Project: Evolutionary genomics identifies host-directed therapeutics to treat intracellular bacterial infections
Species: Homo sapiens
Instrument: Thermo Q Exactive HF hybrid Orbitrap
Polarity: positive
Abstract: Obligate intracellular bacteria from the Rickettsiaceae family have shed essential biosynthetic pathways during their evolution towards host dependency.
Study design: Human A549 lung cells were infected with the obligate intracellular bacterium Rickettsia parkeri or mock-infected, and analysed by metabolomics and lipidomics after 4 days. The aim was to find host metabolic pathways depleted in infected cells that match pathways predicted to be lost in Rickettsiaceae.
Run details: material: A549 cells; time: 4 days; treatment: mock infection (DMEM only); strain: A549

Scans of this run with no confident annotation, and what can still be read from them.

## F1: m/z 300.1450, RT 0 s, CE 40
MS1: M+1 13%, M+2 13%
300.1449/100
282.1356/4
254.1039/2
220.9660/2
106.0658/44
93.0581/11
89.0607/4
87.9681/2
Ranked ion formulas (unconfirmed): C14H22NO6+ 0.76. If right, neutral C14H21NO6, [M+H]+. If C14H22NO6+: peaks explained: 282.1356 C14H20NO5+, 254.1039 C12H16NO5+, 106.0658 C7H8N+, 89.0607 C4H9O2+.

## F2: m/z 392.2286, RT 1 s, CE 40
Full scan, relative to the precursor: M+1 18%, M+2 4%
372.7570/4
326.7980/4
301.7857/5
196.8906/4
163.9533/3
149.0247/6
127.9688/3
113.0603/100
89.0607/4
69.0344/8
Tentatively C=C(C)C(=O)OCCOCCOCCOCCOCCOC(=O)C(=C)C or a related isomer (C18H30O8, [M+NH4]+).
Ranked candidates for C18H30O8 [M+NH4]+: C=C(C)C(=O)OCCOCCOCCOCCOCCOC(=O)C(=C)C 0.37 | not listed 0.63
Peaks: 149.0247: C8H5O3+ | 113.0603: C6H9O2+ | 69.0344: C4H5O+

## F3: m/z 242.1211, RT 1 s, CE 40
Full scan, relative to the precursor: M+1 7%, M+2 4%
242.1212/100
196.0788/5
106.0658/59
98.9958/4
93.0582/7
Best ion formula, uncertain: C12H20NO2S+. This scan alone may not settle the call.
Peaks: 242.1212: C12H20NO2S+ precursor | 106.0658: C7H8N+ | 93.0582: C6H7N+•

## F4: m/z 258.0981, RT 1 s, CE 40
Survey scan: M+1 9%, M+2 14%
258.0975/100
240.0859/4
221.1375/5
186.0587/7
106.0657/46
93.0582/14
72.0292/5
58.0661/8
Ranked ion formulas (unconfirmed): C11H16NO6+ 0.63. If right, neutral C11H15NO6, [M+H]+. If C11H16NO6+: fragments: 106.0657 C7H8N+, 58.0661 C3H8N+.

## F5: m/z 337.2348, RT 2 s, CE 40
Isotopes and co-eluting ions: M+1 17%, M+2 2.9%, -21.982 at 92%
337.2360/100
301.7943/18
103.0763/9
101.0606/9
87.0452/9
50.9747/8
Ion formula C18H34NaO4+; adduct and structure open. This ion alone may not settle the call.
Peaks: 337.2360: C18H34NaO4+ precursor | 103.0763: C5H11O2+ | 101.0606: C5H9O2+ | 87.0452: C4H7O2+

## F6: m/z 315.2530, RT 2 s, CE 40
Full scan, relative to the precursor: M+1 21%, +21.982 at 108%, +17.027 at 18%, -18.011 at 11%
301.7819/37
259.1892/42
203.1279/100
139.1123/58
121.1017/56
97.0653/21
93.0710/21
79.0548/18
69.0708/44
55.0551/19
Tentatively Dibutyl sebacate, CCCCOC(=O)CCCCCCCCC(=O)OCCCC (C18H34O4, [M+H]+). Class: Fatty Acyls.
Ranked candidates for C18H34O4 [M+H]+: Dibutyl sebacate, CCCCOC(=O)CCCCCCCCC(=O)OCCCC 0.67 | 1-O-butyl 10-O-(2-methylpropyl) decanedioate, CCCCOC(=O)CCCCCCCCC(=O)OCC(C)C 0.04 | not listed 0.29
Peaks: 139.1123: C9H15O+ | 121.1017: C9H13+ | 97.0653: C6H9O+ | 93.0710: C7H9+ | 79.0548: C6H7+ | 69.0708: C5H9+ | 55.0551: C4H7+

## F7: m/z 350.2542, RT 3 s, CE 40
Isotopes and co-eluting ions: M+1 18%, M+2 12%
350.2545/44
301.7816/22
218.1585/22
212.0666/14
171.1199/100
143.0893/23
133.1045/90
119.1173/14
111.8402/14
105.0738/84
Best ion formula, uncertain: C17H36NO6+. This ion alone may not settle the call. Much of the strong signal is not assigned to this ion.

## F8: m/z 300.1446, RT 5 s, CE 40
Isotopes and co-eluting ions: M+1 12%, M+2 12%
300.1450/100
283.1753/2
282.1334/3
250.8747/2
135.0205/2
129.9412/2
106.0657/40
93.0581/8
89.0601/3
Ranked ion formulas (unconfirmed): C14H22NO6+ 0.87. If right, neutral C14H21NO6, [M+H]+. If C14H22NO6+: main product ions: 106.0657 C7H8N+, 89.0601 C4H9O2+.

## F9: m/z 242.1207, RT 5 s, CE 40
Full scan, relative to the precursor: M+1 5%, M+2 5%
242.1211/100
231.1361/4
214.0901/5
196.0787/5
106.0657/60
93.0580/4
Best ion formula, uncertain: C12H20NO2S+. This scan alone may not settle the call.
Peaks: 242.1211: C12H20NO2S+ precursor | 214.0901: C10H16NO2S+ loss of C2H4 | 106.0657: C7H8N+

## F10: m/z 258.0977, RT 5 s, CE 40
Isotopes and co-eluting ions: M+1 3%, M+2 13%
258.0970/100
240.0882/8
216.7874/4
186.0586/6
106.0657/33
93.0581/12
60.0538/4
Losses from the precursor: H2O to 240.0882. Ranked ion formulas (unconfirmed): C11H16NO6+ 0.86. If right, neutral C11H15NO6, [M+H]+. If C11H16NO6+: peaks explained: 240.0882 C11H14NO5+, 106.0657 C7H8N+.

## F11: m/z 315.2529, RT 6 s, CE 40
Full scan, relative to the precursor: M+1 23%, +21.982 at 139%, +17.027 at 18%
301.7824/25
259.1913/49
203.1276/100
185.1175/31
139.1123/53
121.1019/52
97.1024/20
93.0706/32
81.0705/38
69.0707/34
[M+H]+ of C18H34O4, probably Dibutyl sebacate, CCCCOC(=O)CCCCCCCCC(=O)OCCCC.
Ranked candidates for C18H34O4 [M+H]+: Dibutyl sebacate, CCCCOC(=O)CCCCCCCCC(=O)OCCCC 0.87 | not listed 0.13
Peaks: 259.1913: C14H27O4+ (*OC(=O)CCCCCCCCC(=O)OCCCC) | 185.1175: C10H17O3+ | 139.1123: C9H15O+ | 121.1019: C9H13+ | 97.1024: C7H13+ | 93.0706: C7H9+ | 81.0705: C6H9+ | 69.0707: C5H9+

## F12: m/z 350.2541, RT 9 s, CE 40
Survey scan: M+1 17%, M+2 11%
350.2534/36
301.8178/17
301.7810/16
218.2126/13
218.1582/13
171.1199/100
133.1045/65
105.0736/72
Best ion formula, uncertain: C17H36NO6+. This ion alone may not settle the call. Much of the strong signal is not assigned to this ion.

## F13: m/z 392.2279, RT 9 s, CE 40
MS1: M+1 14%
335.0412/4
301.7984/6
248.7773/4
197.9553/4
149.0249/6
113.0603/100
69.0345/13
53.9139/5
Tentatively C=C(C)C(=O)OCCOCCOCCOCCOCCOC(=O)C(=C)C or a related isomer (C18H30O8, [M+NH4]+).
Ranked candidates for C18H30O8 [M+NH4]+: C=C(C)C(=O)OCCOCCOCCOCCOCCOC(=O)C(=C)C 0.37 | not listed 0.63
Peaks: 149.0249: C8H5O3+ | 113.0603: C6H9O2+ | 69.0345: C4H5O+

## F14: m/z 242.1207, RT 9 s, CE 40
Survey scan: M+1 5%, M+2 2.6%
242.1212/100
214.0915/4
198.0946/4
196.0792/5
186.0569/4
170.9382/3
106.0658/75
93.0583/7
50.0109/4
Best ion formula, uncertain: C12H20NO2S+. This scan alone may not settle the call.
Peaks: 242.1212: C12H20NO2S+ precursor | 214.0915: C10H16NO2S+ loss of C2H4 | 106.0658: C7H8N+

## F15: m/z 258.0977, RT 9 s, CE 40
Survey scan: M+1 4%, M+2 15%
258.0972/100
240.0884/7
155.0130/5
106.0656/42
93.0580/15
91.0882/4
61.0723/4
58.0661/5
Losses from the precursor: H2O to 240.0884. Ranked ion formulas (unconfirmed): C11H16NO6+ 0.86. If right, neutral C11H15NO6, [M+H]+. If C11H16NO6+: main product ions: 240.0884 C11H14NO5+, 106.0656 C7H8N+, 58.0661 C3H8N+.

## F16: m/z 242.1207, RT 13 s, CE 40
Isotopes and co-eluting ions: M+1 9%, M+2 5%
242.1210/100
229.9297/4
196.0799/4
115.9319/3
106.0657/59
Best ion formula, uncertain: C12H20NO2S+.
Peaks: 242.1210: C12H20NO2S+ precursor | 196.0799: C10H14NOS+ loss of C2H6O | 106.0657: C7H8N+

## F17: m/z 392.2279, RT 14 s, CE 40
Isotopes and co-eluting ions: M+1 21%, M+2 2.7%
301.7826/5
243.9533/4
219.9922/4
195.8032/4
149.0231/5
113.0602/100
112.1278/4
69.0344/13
Tentatively C=C(C)C(=O)OCCOCCOCCOCCOCCOC(=O)C(=C)C or a related isomer (C18H30O8, [M+NH4]+).
Ranked candidates for C18H30O8 [M+NH4]+: C=C(C)C(=O)OCCOCCOCCOCCOCCOC(=O)C(=C)C 0.37 | not listed 0.63
Peaks: 113.0602: C6H9O2+ | 69.0344: C4H5O+

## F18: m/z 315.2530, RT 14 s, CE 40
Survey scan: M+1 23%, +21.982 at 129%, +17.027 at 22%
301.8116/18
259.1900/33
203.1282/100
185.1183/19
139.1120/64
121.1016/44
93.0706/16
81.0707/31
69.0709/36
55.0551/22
Tentatively Dibutyl sebacate, CCCCOC(=O)CCCCCCCCC(=O)OCCCC (C18H34O4, [M+H]+).
Ranked candidates for C18H34O4 [M+H]+: Dibutyl sebacate, CCCCOC(=O)CCCCCCCCC(=O)OCCCC 0.69 | 1-O-butyl 10-O-(2-methylpropyl) decanedioate, CCCCOC(=O)CCCCCCCCC(=O)OCC(C)C 0.04 | not listed 0.27
Peaks: 203.1282: C10H19O4+ | 185.1183: C10H17O3+ | 139.1120: C9H15O+ | 121.1016: C9H13+ | 93.0706: C7H9+ | 81.0707: C6H9+ | 69.0709: C5H9+ | 55.0551: C4H7+

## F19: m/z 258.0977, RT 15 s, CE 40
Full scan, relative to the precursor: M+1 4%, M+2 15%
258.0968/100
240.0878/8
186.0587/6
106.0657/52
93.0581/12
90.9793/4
Losses from the precursor: H2O to 240.0878. Ranked ion formulas (unconfirmed): C11H16NO6+ 0.85. If right, neutral C11H15NO6, [M+H]+. If C11H16NO6+: fragments: 240.0878 C11H14NO5+, 106.0657 C7H8N+.

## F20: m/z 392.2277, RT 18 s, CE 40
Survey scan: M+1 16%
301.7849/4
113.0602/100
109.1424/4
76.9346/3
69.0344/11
Tentatively C=C(C)C(=O)OCCOCCOCCOCCOCCOC(=O)C(=C)C or a related isomer (C18H30O8, [M+NH4]+).
Ranked candidates for C18H30O8 [M+NH4]+: C=C(C)C(=O)OCCOCCOCCOCCOCCOC(=O)C(=C)C 0.37 | not listed 0.63
Peaks: 113.0602: C6H9O2+ | 69.0344: C4H5O+

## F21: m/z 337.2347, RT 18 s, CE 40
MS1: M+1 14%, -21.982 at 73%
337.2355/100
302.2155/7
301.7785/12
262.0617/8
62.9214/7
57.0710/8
Ion formula C18H34NaO4+; adduct and structure open. This ion alone may not settle the call.

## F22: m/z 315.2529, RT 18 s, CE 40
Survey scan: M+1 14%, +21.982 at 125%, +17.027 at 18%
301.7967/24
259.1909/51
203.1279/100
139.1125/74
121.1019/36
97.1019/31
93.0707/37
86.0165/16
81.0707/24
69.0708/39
Tentatively Dibutyl sebacate, CCCCOC(=O)CCCCCCCCC(=O)OCCCC (C18H34O4, [M+H]+). Class: Fatty Acyls.
Ranked candidates for C18H34O4 [M+H]+: Dibutyl sebacate, CCCCOC(=O)CCCCCCCCC(=O)OCCCC 0.68 | 1-O-butyl 10-O-(2-methylpropyl) decanedioate, CCCCOC(=O)CCCCCCCCC(=O)OCC(C)C 0.04 | not listed 0.28
Peaks: 139.1125: C9H15O+ | 121.1019: C9H13+ | 97.1019: C7H13+ | 93.0707: C7H9+ | 81.0707: C6H9+ | 69.0708: C5H9+

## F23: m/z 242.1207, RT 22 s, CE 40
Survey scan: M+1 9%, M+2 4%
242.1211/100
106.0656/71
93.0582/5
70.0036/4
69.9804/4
Best ion formula, uncertain: C12H20NO2S+.
Peaks: 242.1211: C12H20NO2S+ precursor | 106.0656: C7H8N+

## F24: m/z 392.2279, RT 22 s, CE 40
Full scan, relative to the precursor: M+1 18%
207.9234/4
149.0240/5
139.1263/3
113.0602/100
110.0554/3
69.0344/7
Tentatively C=C(C)C(=O)OCCOCCOCCOCCOCCOC(=O)C(=C)C or a related isomer (C18H30O8, [M+NH4]+).
Ranked candidates for C18H30O8 [M+NH4]+: C=C(C)C(=O)OCCOCCOCCOCCOCCOC(=O)C(=C)C 0.37 | not listed 0.63
Peaks: 149.0240: C8H5O3+ | 113.0602: C6H9O2+ | 69.0344: C4H5O+

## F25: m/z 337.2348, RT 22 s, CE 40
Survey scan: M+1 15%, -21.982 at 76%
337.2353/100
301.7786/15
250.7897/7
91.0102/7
Ion formula C18H34NaO4+; adduct and structure open. This ion alone may not settle the call.

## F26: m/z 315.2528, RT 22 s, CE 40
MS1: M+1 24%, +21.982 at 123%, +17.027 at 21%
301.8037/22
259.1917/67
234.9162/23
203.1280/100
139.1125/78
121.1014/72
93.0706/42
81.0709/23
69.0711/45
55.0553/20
Tentatively Dibutyl sebacate, CCCCOC(=O)CCCCCCCCC(=O)OCCCC (C18H34O4, [M+H]+).
Ranked candidates for C18H34O4 [M+H]+: Dibutyl sebacate, CCCCOC(=O)CCCCCCCCC(=O)OCCCC 0.68 | 1-O-butyl 10-O-(2-methylpropyl) decanedioate, CCCCOC(=O)CCCCCCCCC(=O)OCC(C)C 0.04 | not listed 0.28
Peaks: 259.1917: C14H27O4+ loss of C4H8 | 203.1280: C10H19O4+ | 139.1125: C9H15O+ | 121.1014: C9H13+ | 93.0706: C7H9+ | 81.0709: C6H9+ | 69.0711: C5H9+ | 55.0553: C4H7+

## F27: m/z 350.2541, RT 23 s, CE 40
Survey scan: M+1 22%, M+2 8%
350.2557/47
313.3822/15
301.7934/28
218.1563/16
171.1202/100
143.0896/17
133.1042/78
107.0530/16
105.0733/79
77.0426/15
Best ion formula, uncertain: C17H36NO6+. This ion alone may not settle the call. Much of the strong signal is not assigned to this ion.

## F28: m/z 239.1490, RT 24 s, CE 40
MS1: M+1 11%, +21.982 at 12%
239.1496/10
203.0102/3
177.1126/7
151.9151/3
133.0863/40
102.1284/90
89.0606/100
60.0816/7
[M+H]+ of C10H22O6, probably pentaethylene glycol, OCCOCCOCCOCCOCCO.
Ranked candidates for C10H22O6 [M+H]+: pentaethylene glycol, OCCOCCOCCOCCOCCO 0.72 | not listed 0.28
Peaks: 239.1496: C10H23O6+ precursor | 177.1126: C8H17O4+ (*CCOCCOCCOCCO) | 133.0863: C6H13O3+ (*CCOCCOCCO) | 89.0606: C4H9O2+ (*CCOCCO)

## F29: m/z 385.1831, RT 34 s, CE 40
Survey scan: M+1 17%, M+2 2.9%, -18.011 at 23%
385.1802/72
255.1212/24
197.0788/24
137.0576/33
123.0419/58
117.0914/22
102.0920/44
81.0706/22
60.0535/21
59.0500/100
Fragments with one fitting formula: 117.0914 C6H13O2+, 102.0920 C5H12NO+, 81.0706 C6H9+, 59.0500 C3H7O+.

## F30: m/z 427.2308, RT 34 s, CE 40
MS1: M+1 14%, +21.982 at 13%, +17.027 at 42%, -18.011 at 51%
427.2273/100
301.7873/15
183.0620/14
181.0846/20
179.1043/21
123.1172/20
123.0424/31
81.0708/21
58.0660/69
Fragments with one fitting formula: 123.1172 C9H15+, 81.0708 C6H9+, 58.0660 C3H8N+.
